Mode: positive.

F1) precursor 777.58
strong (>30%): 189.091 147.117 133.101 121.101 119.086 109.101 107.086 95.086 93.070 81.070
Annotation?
By mass alone: 147.117 C11H15+, 119.086 C9H11+, 109.101 C8H13+, 107.086 C8H11+, 95.086 C7H11+, 93.070 C7H9+, 81.070 C6H9+. Eluted at 554 s.

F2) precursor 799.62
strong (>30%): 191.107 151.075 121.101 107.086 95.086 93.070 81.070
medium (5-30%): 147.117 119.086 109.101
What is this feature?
By mass alone: 147.117 C11H15+, 119.086 C9H11+, 109.101 C8H13+, 107.086 C8H11+, 95.086 C7H11+, 93.070 C7H9+, 81.070 C6H9+. Eluted at 566 s.

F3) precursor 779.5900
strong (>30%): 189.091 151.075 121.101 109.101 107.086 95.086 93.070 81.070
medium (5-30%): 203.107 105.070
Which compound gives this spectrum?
By mass alone: 109.101 C8H13+, 107.086 C8H11+, 105.070 C8H9+, 95.086 C7H11+, 93.070 C7H9+, 81.070 C6H9+. Eluted at 554 s.

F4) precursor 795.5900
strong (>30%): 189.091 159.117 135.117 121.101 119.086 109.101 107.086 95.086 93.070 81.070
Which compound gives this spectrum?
By mass alone: 159.117 C12H15+, 119.086 C9H11+, 109.101 C8H13+, 107.086 C8H11+, 95.086 C7H11+, 93.070 C7H9+, 81.070 C6H9+. Eluted at 553 s.

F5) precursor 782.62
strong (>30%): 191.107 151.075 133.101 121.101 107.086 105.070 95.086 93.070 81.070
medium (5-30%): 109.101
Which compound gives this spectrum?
By mass alone: 109.101 C8H13+, 107.086 C8H11+, 105.070 C8H9+, 95.086 C7H11+, 93.070 C7H9+, 81.070 C6H9+. Eluted at 569 s.

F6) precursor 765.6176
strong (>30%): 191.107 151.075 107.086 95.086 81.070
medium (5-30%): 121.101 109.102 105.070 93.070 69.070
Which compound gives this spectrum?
By mass alone: 151.075 C9H11O2+, 109.102 C8H13+, 107.086 C8H11+, 105.070 C8H9+, 95.086 C7H11+, 93.070 C7H9+, 81.070 C6H9+. Eluted at 570 s.

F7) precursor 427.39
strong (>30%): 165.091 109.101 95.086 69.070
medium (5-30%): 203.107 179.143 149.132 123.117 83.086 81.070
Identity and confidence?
By mass alone: 149.132 C11H17+, 123.117 C9H15+, 109.101 C8H13+, 95.086 C7H11+, 83.086 C6H11+, 81.070 C6H9+, 69.070 C5H9+. Eluted at 553 s.

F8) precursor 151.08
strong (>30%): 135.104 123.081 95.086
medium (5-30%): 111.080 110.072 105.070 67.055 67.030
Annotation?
Unassigned. Eluted at 560 s.

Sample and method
Organism or sample type: Euphorbiaceae
Mass spectrometer: Q-Exactive Plus
Study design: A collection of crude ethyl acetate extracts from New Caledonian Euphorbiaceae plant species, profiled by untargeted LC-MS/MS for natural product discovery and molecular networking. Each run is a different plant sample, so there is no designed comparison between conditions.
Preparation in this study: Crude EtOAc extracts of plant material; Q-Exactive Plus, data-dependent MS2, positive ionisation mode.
Method: Q-Exactive Plus, ddMS2, positive mode
Setting: New Caledonia
Extract: ethyl acetate
Material: plant crude extract
Data set: New Caledonian Euphorbiaceae part1
